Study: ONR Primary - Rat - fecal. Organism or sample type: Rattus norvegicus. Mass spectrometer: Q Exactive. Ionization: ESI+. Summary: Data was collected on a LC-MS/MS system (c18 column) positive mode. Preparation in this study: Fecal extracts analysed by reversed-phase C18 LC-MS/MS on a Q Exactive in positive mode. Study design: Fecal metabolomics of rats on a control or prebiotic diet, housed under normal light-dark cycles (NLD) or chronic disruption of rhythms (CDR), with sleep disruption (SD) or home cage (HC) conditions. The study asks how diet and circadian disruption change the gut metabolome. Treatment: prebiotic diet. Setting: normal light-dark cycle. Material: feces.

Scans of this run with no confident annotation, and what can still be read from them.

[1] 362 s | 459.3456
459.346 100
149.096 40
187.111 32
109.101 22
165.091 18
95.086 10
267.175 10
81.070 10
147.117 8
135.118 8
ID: Best ion formula, uncertain: C29H47O4+. A better scan would help confirm this.
Candidates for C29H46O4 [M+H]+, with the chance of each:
CC(C)CCCC(C)C1CCC2C3C(=O)C=C4CC(O)(CC(=O)O)CCC4(C)C3CCC12C, p=0.11
not listed, p=0.89

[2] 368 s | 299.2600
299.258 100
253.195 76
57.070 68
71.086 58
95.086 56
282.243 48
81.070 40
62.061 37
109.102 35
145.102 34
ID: Low-mass fragments fit 109.102 C8H13+, 95.086 C7H11+, 81.070 C6H9+, 71.086 C5H11+, 62.061 C2H8NO+, 57.070 C4H9+. No formula scored well. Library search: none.

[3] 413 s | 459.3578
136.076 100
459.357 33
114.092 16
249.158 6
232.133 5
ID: Best ion formula, uncertain: C28H47N2O3+.

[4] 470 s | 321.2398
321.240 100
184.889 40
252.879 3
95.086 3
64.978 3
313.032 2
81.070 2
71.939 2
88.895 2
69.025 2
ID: Low-mass fragments fit 95.086 C7H11+, 81.070 C6H9+. No formula scored well. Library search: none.

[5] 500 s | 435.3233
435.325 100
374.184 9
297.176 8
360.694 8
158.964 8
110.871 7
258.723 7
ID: Best ion formula, uncertain: C28H44NaO2+.
